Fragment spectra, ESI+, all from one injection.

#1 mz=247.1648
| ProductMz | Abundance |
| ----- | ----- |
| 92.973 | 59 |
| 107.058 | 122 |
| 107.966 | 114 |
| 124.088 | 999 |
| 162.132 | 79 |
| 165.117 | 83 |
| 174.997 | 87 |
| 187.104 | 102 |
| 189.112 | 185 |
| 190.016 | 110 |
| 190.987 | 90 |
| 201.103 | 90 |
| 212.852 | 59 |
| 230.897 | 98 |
Best ion formula, uncertain: C11H23N2O4+. Confidence 0.79. RT = 803 s

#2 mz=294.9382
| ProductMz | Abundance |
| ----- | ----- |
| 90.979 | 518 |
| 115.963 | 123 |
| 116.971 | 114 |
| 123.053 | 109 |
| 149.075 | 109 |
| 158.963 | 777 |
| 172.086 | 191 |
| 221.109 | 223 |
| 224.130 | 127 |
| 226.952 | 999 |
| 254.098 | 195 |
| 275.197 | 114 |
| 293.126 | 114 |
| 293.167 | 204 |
Probably not a sample metabolite as such: salt cluster ion, C4O4F6Na3+. Confidence 0.97. RT = 812 s

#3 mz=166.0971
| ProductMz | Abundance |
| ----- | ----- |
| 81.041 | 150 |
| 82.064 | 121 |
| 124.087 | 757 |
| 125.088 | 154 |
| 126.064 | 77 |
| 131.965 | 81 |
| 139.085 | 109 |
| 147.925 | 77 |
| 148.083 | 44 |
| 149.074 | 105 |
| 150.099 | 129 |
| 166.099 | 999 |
Candidate ion formulas, none certain: C8H12N3O+, score 0.41. Mass differences fit C2H2O to 124.087. Small ions: 82.064 C5H8N+. RT = 802 s

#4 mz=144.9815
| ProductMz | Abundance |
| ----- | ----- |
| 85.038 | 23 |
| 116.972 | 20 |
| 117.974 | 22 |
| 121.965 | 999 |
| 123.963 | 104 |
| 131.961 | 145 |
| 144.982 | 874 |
Reads as inorganic or metal-containing ion. Confidence 0.80. RT = 810 s

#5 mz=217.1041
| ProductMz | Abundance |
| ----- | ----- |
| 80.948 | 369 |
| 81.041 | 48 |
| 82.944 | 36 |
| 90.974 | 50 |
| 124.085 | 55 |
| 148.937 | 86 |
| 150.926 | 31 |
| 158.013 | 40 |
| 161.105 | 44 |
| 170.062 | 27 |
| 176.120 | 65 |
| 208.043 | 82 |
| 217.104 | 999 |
Reads as inorganic or metal-containing ion. This scan alone may not settle the call. Confidence 0.78. RT = 809 s

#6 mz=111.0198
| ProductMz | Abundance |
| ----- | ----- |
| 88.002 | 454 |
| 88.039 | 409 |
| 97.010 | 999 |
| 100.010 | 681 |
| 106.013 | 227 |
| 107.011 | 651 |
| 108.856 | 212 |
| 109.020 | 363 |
Best ion formula, uncertain: C2H8O3P+. This scan alone may not settle the call. RT = 806 s

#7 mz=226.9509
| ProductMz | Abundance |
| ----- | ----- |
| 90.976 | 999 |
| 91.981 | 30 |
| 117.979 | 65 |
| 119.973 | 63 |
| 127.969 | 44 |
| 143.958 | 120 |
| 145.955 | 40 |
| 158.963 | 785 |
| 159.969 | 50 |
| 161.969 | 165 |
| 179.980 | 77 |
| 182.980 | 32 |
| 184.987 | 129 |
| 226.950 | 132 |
Reads as inorganic or metal-containing ion. Confidence 0.80. RT = 815 s

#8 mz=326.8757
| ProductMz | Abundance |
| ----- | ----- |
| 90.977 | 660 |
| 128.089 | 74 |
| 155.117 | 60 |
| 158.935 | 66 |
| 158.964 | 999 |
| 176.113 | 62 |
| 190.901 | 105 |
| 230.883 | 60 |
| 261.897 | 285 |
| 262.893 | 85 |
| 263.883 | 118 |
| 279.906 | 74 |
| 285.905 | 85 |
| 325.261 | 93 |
Reads as inorganic or metal-containing ion. This scan alone may not settle the call. Confidence 0.62. RT = 812 s

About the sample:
Instrument: maXis
Run type: pooled QC
Dataset: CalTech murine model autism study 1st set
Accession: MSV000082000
